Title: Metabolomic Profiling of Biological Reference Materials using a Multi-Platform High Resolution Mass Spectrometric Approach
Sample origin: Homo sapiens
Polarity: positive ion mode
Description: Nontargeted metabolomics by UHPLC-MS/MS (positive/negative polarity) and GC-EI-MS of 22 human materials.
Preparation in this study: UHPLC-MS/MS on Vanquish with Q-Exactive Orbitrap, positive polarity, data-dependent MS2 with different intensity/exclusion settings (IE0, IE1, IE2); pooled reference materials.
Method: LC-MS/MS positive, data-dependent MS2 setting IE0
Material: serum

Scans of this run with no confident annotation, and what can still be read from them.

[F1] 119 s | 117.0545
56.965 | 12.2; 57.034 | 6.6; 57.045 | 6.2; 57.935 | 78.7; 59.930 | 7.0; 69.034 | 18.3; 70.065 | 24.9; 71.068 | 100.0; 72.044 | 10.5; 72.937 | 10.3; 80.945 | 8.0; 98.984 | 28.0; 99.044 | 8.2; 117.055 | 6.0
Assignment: Fragments with one fitting formula: 99.044 C5H7O2+, 72.044 C3H6NO+, 69.034 C4H5O+, 57.045 C2H5N2+, 57.034 C3H5O+.

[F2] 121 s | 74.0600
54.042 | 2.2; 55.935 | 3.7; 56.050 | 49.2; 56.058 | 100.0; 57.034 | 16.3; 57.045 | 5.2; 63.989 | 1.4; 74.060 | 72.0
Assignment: Likely formula C3H7NO ([M+H]+, ion C3H8NO+).

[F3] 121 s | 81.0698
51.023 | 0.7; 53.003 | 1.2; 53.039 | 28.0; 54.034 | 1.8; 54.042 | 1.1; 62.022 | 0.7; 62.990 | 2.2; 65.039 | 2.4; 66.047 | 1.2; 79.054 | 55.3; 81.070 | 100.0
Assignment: The ion is C6H9+.

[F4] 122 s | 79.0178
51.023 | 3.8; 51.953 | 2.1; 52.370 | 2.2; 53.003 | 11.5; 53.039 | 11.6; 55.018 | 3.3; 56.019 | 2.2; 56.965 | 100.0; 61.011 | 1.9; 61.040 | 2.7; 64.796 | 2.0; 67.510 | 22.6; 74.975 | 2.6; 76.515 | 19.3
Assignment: The ion is C5H3O+. Another ion of the same compound would help confirm this. Some main peaks are unassigned, so the spectrum may be mixed.

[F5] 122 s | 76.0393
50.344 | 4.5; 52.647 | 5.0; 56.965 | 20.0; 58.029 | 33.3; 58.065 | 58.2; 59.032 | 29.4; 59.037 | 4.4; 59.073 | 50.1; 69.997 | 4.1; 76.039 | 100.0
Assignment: Likely formula C2H5NO2 ([M+H]+, ion C2H6NO2+).

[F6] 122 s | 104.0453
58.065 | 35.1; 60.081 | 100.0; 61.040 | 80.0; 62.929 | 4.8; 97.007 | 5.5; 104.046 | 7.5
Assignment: The ion is C2H6N3O2+.

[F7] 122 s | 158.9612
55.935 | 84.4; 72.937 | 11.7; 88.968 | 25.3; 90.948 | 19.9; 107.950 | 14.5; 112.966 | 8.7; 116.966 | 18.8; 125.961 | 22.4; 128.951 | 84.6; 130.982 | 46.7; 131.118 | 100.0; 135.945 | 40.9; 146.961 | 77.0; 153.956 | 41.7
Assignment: Likely inorganic or metal-containing ion.

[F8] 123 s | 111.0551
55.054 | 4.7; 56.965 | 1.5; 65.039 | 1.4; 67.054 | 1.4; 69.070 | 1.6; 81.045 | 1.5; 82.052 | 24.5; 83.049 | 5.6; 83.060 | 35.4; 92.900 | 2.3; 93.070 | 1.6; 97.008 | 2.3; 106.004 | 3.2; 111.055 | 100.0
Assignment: [M+H]+ of C5H6N2O, probably Imidazole-4-acetaldehyde, O=CCc1c[nH]cn1. Class: Azoles.
Annotated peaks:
111.055 C5H7N2O+ (precursor)
83.060 C4H7N2+ loss of CO
81.045 C4H5N2+ loss of CH2O
55.054 C4H7+ loss of CN2O
Candidates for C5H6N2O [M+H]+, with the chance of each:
72% Imidazole-4-acetaldehyde, O=CCc1c[nH]cn1
28% none of these

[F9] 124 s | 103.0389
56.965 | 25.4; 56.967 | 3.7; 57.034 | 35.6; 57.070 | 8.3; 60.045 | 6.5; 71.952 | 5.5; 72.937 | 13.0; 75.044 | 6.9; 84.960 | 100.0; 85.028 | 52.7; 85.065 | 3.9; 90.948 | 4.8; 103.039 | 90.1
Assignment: Likely formula C4H6O3 ([M+H]+, ion C4H7O3+).

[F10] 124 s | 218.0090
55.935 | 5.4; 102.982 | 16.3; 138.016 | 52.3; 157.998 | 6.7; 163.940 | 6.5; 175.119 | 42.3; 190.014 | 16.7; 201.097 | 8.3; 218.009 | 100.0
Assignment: Likely formula C5H9NO5S ([M+Na]+, ion C5H9NNaO5S+). Class: Carboxylic acids and derivatives. This scan alone may not settle the call.
Annotated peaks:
218.009 C5H9NNaO5S+ (precursor)
190.014 C4H9NNaO4S+ loss of CO
138.016 C4H5NNaO3+ loss of CH4O2S
102.982 CH4NaO2S+
Candidates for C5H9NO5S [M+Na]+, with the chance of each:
19% CS(=O)(=O)CC(NC=O)C(=O)O (in silico)
81% none of these

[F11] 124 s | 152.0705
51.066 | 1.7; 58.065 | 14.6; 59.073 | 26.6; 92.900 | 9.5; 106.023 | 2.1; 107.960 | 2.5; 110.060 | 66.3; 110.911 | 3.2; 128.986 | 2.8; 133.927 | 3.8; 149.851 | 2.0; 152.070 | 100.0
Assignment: Tentatively Acetaminophen, CC(=O)Nc1ccc(O)cc1 (C8H9NO2, [M+H]+).
Annotated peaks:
152.070 C8H10NO2+ (precursor)
110.060 C6H8NO+ loss of C2H2O
Candidates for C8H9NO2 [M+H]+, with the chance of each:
69% Acetaminophen, CC(=O)Nc1ccc(O)cc1
31% none of these

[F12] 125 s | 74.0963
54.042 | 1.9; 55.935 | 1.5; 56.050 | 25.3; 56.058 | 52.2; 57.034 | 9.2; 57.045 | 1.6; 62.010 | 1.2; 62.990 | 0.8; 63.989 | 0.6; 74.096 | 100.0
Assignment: Ion formula probably C4H12N+.

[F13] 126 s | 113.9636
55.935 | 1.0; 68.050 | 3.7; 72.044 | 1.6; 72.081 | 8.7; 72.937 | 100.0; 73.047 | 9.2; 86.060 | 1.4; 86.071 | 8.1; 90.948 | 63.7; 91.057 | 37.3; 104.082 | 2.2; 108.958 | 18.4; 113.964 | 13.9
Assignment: Probably not a sample metabolite as such: iron adduct ion, FeC2H4NO+.

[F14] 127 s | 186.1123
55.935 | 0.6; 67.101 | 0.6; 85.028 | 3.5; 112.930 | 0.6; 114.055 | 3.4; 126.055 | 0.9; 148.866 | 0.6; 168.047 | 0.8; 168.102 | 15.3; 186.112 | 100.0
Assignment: [M+H]+ of C9H15NO3, probably Ecgonine, CN1C2CCC1C(C(=O)O)C(O)C2. Class: Tropane alkaloids.
Annotated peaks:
186.112 C9H16NO3+ (precursor)
168.102 C9H14NO2+ loss of H2O
126.055 C6H8NO2+ loss of C3H8O
114.055 C5H8NO2+ loss of C4H8O
85.028 C4H5O2+
Candidates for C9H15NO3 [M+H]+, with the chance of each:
71% Ecgonine, CN1C2CCC1C(C(=O)O)C(O)C2
29% none of these

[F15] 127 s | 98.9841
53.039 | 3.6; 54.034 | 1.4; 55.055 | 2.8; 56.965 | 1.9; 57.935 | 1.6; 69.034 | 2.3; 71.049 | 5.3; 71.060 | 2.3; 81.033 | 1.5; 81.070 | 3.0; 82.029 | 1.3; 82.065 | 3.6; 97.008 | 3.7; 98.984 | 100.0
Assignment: Unassigned.

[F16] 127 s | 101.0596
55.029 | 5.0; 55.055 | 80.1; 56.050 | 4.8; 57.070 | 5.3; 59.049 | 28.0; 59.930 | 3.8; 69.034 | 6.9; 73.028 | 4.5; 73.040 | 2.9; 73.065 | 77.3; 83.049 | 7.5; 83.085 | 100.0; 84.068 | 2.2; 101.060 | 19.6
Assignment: Likely formula C5H8O2 ([M+H]+, ion C5H9O2+).
Annotated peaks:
101.060 C5H9O2+ (precursor)
83.049 C5H7O+ loss of H2O
73.065 C4H9O+ loss of CO
73.028 C3H5O2+ loss of C2H4
69.034 C4H5O+ loss of CH4O
59.049 C3H7O+ loss of C2H2O
57.070 C4H9+ loss of CO2
55.055 C4H7+ loss of CH2O2
Candidates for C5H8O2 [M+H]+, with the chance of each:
26% Methyl methacrylate, C=C(C)C(=O)OC
5% Tiglic acid, CC=C(C)C(=O)O
69% none of these

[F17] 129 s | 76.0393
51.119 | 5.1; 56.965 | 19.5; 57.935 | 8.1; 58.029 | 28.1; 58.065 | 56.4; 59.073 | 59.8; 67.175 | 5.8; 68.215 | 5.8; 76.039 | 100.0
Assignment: The ion is C2H6NO2+.

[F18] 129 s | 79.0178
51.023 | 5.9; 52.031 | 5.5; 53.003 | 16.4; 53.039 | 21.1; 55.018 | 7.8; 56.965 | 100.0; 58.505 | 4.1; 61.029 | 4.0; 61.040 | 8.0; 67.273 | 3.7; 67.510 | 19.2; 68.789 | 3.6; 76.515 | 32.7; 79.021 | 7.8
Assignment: The ion is C5H3O+. Another ion of the same compound would help confirm this. Some main peaks are unassigned, so the spectrum may be mixed.

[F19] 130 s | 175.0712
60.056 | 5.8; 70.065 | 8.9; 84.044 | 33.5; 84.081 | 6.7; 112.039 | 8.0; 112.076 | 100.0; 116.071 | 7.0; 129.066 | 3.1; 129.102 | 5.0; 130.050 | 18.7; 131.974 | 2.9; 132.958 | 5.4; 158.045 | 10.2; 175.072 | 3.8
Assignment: The ion is C6H11N2O4+.

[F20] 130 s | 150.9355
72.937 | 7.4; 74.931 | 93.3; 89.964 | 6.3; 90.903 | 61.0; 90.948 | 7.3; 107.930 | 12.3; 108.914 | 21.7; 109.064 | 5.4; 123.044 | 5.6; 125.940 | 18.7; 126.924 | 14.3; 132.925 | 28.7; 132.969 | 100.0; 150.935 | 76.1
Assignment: Likely inorganic or metal-containing ion.

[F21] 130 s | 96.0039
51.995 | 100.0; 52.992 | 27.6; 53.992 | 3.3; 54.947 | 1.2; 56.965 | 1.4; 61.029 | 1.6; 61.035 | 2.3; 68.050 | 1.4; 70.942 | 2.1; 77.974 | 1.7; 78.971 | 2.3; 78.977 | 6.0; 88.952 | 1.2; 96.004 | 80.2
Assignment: Tentatively chlorourea, NC(=O)NCl (CH3ClN2O, [M+H]+). What was isolated is the M+1 isotope of that ion.

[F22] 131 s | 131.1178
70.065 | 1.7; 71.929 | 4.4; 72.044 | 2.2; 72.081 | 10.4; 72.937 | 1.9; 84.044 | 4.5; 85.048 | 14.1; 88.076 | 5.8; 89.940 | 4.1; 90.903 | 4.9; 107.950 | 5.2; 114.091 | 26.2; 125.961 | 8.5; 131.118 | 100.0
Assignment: Tentatively N-acetylputrescine, CC(=O)NCCCCN (C6H14N2O, [M+H]+).

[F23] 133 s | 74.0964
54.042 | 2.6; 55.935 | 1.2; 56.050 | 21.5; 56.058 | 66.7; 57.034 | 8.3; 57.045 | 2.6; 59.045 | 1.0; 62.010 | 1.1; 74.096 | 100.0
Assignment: Ion formula probably C4H12N+. May be an in-source fragment.

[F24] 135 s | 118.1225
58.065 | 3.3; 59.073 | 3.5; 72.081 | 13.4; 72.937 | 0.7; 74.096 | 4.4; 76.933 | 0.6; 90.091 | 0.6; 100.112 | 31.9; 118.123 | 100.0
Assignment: [M+H]+ of C6H15NO, probably N,N-Diethylethanolamine, CCN(CC)CCO. Class: Organonitrogen compounds.
Annotated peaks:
118.123 C6H16NO+ (precursor)
100.112 C6H14N+ loss of H2O
74.096 C4H12N+ loss of C2H4O
72.081 C4H10N+ loss of C2H6O
58.065 C3H8N+ loss of C3H8O
Candidates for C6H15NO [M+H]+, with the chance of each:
73% N,N-Diethylethanolamine, CCN(CC)CCO
27% none of these

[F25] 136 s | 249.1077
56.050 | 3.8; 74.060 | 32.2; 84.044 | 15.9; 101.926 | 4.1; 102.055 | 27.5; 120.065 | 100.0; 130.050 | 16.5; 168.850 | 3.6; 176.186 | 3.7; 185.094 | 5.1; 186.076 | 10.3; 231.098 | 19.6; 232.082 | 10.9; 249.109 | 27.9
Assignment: [M+H]+ of C9H16N2O6, probably gamma-glutamylthreonine, CC(O)C(NC(=O)CCC(N)C(=O)O)C(=O)O. Class: Carboxylic acids and derivatives.
Annotated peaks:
249.109 C9H17N2O6+ (precursor)
232.082 C9H14NO6+ loss of NH3
231.098 C9H15N2O5+ loss of H2O
186.076 C8H12NO4+ loss of CH5NO2
130.050 C5H8NO3+
120.065 C4H10NO3+
102.055 C4H8NO2+
84.044 C4H6NO+
74.060 C3H8NO+
Candidates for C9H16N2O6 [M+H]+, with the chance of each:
77% gamma-glutamylthreonine, CC(O)C(NC(=O)CCC(N)C(=O)O)C(=O)O
23% none of these

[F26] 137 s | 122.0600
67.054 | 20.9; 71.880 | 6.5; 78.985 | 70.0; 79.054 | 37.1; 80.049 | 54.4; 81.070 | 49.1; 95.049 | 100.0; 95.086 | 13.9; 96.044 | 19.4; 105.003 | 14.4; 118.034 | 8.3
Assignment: Tentatively Benzamide, NC(=O)c1ccccc1 (C7H7NO, [M+H]+).
Annotated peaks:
96.044 C5H6NO+ loss of C2H2
95.049 C6H7O+ loss of HCN
80.049 C5H6N+ loss of C2H2O
79.054 C6H7+ loss of HNCO
67.054 C5H7+ loss of C2HNO
Candidates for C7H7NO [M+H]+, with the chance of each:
55% Benzamide, NC(=O)c1ccccc1
5% 8-oxa-5-azatricyclo[5.1.1.01,5]nona-2,6-diene, C1=CC23CC(=CN2C1)O3
40% none of these

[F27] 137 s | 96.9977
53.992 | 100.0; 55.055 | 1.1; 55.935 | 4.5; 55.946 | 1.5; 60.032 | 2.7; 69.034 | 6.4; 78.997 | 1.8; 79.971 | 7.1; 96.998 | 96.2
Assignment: Losses from the precursor: HNCO to 53.992.

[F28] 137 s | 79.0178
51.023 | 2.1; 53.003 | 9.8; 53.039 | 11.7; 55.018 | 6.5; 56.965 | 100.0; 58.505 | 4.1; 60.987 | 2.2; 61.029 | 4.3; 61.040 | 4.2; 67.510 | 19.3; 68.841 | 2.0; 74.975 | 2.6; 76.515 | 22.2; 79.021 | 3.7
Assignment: The ion is C5H3O+. Another ion of the same compound would help confirm this. Some main peaks are unassigned, so the spectrum may be mixed.

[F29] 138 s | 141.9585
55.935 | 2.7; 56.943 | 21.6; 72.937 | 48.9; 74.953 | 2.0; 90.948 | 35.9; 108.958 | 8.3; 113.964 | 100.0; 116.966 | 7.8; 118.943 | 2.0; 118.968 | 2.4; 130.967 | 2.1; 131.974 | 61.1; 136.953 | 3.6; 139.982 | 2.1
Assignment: Likely inorganic or metal-containing ion.
